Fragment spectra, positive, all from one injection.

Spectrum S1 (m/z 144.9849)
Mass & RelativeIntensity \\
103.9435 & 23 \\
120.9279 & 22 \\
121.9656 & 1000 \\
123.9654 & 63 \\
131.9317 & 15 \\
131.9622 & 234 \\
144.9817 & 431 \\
Likely inorganic or metal-containing ion. A better scan would help confirm this. Eluted at 630 s.

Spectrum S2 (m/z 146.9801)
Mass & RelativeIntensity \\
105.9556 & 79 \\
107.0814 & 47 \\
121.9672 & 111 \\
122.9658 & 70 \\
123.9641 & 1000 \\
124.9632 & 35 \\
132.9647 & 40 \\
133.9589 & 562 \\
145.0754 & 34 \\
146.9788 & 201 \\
Likely inorganic or metal-containing ion. Eluted at 630 s.

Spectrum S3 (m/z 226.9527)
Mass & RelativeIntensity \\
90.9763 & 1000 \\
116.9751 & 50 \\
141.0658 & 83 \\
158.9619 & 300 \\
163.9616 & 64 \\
Likely inorganic or metal-containing ion. Eluted at 630 s.

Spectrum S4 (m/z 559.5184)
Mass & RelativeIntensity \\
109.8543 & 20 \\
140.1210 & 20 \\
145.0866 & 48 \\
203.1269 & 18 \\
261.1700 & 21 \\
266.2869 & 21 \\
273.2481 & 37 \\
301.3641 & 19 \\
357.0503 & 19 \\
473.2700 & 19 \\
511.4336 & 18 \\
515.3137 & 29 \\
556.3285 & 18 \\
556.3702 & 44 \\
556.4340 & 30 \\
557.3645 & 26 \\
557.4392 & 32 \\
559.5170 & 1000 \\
Ion formula probably C34H68N2NaO2+. Another ion of the same compound would help confirm this. Eluted at 627 s.

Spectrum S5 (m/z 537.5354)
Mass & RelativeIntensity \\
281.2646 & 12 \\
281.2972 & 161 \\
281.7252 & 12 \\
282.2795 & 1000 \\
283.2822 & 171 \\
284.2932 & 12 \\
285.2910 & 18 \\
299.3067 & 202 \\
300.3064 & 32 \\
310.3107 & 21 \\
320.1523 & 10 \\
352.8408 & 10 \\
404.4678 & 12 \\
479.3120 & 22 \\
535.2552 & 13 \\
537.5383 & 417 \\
[M+H]+ of C34H68N2O2; a weak lead is N-[2-(hexadecanoylamino)ethyl]hexadecanamide, CCCCCCCCCCCCCCCC(=O)NCCNC(=O)CCCCCCCCCCCCCCC or something close to it. Eluted at 629 s.
Chance of each structure for C34H68N2O2 [M+H]+: N-[2-(hexadecanoylamino)ethyl]hexadecanamide, CCCCCCCCCCCCCCCC(=O)NCCNC(=O)CCCCCCCCCCCCCCC: 68%; not listed: 32%
Annotated peaks: m/z 537.5383 C34H69N2O2+ precursor; m/z 299.3067 C18H39N2O+; m/z 282.2795 C18H36NO+

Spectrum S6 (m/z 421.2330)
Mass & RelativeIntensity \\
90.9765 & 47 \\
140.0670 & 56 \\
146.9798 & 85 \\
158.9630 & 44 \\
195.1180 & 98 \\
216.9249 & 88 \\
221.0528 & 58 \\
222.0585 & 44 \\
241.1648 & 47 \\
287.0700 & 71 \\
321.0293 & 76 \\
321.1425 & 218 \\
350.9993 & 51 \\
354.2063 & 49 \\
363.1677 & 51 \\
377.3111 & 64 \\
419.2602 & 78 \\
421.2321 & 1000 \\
Tentatively Tri(butoxyethyl)phosphate, CCCCOCCOP(=O)(OCCOCCCC)OCCOCCCC (C18H39O7P, [M+Na]+). Eluted at 621 s.

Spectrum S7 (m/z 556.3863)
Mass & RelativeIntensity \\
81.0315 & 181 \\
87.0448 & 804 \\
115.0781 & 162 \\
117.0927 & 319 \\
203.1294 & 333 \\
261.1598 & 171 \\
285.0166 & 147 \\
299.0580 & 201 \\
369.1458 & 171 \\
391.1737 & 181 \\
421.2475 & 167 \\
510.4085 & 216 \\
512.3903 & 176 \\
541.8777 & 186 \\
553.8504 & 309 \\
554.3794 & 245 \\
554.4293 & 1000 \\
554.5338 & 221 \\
By mass alone: 87.0448 C4H7O2+. Eluted at 624 s.

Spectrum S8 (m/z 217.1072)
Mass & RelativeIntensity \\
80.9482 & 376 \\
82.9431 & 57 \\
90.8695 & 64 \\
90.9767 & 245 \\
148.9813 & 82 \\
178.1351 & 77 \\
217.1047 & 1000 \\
Likely inorganic or metal-containing ion. Eluted at 620 s.

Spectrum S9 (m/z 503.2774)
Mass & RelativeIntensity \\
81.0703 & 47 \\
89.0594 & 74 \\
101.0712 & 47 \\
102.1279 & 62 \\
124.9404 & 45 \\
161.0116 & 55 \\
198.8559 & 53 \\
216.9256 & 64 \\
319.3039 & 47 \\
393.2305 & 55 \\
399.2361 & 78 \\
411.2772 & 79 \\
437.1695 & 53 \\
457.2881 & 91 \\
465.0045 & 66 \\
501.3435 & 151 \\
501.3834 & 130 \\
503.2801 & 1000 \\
By mass alone: 102.1279 C6H16N+, 101.0712 C4H9N2O+, 89.0594 C4H9O2+, 81.0703 C6H9+. Often a marker: 89.0594 (polyethylene glycol unit); isomers are possible. Eluted at 629 s.

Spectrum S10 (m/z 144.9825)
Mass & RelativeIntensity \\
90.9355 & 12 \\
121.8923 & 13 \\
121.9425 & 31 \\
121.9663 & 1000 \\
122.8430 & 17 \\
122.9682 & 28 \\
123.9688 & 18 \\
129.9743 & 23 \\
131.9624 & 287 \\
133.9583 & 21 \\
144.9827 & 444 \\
Likely inorganic or metal-containing ion. Eluted at 628 s.

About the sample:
Source: Homo sapiens
MS platform: maXis impact HD
Preparation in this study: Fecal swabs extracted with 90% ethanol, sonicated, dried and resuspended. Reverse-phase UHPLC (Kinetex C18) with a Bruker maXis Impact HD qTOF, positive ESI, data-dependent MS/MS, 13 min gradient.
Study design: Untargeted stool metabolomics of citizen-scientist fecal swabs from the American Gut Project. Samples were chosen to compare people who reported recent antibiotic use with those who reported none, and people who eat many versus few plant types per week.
Material: stool (fecal swab)
Extract: 90% ethanol-water
Method: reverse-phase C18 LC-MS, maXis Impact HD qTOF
Data set: American Gut Phase 1 - Metabolomics
MassIVE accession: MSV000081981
